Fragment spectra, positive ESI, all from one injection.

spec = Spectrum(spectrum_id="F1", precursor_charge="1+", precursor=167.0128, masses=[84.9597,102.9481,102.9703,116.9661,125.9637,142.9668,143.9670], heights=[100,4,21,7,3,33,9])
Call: Likely inorganic or metal-containing ion. RT 0.1 min.

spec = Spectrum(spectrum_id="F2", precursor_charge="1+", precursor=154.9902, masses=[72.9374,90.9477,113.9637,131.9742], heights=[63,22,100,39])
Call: Likely inorganic or metal-containing ion. RT 0.1 min.

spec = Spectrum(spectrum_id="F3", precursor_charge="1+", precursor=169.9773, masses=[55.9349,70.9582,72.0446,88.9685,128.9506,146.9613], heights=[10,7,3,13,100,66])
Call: Likely inorganic or metal-containing ion. RT 0.2 min.

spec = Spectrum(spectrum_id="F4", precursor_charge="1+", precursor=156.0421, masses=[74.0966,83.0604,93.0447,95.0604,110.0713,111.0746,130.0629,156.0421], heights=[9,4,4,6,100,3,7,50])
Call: Likely inorganic or metal-containing ion. This scan alone may not settle the call. RT 0.2 min.

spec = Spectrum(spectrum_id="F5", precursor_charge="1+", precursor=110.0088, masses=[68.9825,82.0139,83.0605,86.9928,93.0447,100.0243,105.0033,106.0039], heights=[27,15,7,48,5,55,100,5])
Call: Probably not a sample metabolite as such: magnesium adduct ion, MgC3H4NO2+. RT 0.2 min.

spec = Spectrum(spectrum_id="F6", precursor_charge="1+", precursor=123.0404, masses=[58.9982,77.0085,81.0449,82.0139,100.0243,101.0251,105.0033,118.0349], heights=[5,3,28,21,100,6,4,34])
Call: Probably not a sample metabolite as such: magnesium adduct ion, MgC4H7N2O+. RT 0.2 min.

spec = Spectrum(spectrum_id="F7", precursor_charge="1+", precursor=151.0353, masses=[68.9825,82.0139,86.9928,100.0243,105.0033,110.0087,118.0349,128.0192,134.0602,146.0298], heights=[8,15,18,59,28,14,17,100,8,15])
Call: Probably not a sample metabolite as such: magnesium adduct ion, MgC5H7N2O2+. RT 0.2 min.

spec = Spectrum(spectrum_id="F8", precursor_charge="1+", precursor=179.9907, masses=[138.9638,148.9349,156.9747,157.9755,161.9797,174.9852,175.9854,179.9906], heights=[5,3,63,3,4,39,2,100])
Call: Likely inorganic or metal-containing ion. RT 0.2 min.

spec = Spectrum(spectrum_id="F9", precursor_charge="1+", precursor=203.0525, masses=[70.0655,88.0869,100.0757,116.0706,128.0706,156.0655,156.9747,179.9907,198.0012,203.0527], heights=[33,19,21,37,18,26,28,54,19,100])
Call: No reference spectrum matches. Formula: undetermined. RT 0.2 min.

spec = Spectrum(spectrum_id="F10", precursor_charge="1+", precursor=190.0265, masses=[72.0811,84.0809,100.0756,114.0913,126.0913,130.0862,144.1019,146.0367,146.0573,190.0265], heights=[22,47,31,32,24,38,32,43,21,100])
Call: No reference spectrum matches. Formula: undetermined. Mass differences fit CO2 to 146.0367. RT 0.3 min.

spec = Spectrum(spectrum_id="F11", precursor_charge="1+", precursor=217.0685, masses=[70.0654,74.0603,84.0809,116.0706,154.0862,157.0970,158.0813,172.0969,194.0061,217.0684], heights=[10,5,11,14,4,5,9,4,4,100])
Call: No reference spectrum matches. Formula: undetermined. By mass alone: 74.0603 C3H8NO+, 70.0654 C4H8N+. RT 0.3 min.

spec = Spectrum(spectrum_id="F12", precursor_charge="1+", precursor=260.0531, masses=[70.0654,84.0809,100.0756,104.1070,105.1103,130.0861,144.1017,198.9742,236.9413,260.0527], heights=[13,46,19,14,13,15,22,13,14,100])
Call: Tentative composition C6H15NO8P+. The call may need more than this one scan. RT 0.3 min.
Fragment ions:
260.0527 = C6H15NO8P+ precursor
130.0861 = C6H12NO2+
104.1070 = C5H14NO+
100.0756 = C5H10NO+
84.0809 = C5H10N+
70.0654 = C4H8N+
Chance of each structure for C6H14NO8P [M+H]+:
glycero-3-phosphoserine, NC(COP(=O)(O)OCC(O)CO)C(=O)O, p=39%
other, p=61%

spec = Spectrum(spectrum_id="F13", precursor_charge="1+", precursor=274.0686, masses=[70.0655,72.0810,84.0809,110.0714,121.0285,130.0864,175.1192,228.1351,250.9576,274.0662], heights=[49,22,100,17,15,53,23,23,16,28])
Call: Tentative composition C9H17KNO6+. This ion alone may not settle the call. RT 0.3 min.
Fragment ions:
274.0662 = C9H17KNO6+ precursor
130.0864 = C6H12NO2+
121.0285 = C7H5O2+
84.0809 = C5H10N+
72.0810 = C4H10N+
70.0655 = C4H8N+

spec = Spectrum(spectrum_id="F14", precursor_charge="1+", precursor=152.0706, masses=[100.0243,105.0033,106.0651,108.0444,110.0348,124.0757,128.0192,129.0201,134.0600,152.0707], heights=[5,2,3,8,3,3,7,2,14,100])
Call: Ion C8H10NO2+, likely [M+H]+ of C8H9NO2; structure open. RT 0.3 min.
Fragment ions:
152.0707 = C8H10NO2+ precursor
134.0600 = C8H8NO+ (loss of H2O)
124.0757 = C7H10NO+ (loss of CO)
108.0444 = C6H6NO+ (loss of C2H4O)
106.0651 = C7H8N+ (loss of CH2O2)

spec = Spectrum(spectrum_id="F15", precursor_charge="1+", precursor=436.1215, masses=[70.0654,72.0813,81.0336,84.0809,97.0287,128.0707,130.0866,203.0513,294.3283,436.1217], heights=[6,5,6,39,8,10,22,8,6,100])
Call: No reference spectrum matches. Formula: undetermined. By mass alone: 130.0866 C6H12NO2+, 128.0707 C6H10NO2+, 97.0287 C5H5O2+, 84.0809 C5H10N+, 81.0336 C5H5O+, 72.0813 C4H10N+, 70.0654 C4H8N+. RT 0.3 min.

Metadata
Sample origin: Mus musculus
Instrument: Q Exactive
Sample: material: stool; extract: methanol-water (1:1); treatment: MV; method: C18 reverse phase, positive mode, Q Exactive; sleep: sleep deprivation; strain: C57BL/6N; latitude and longitude as deposited: 42.06 N, 87.67 W; time: pre sleep deprivation
Dataset: ONR Primary - Stool
Keywords: sleep, GNPS, ONR, Stool, Metabolomics
MassIVE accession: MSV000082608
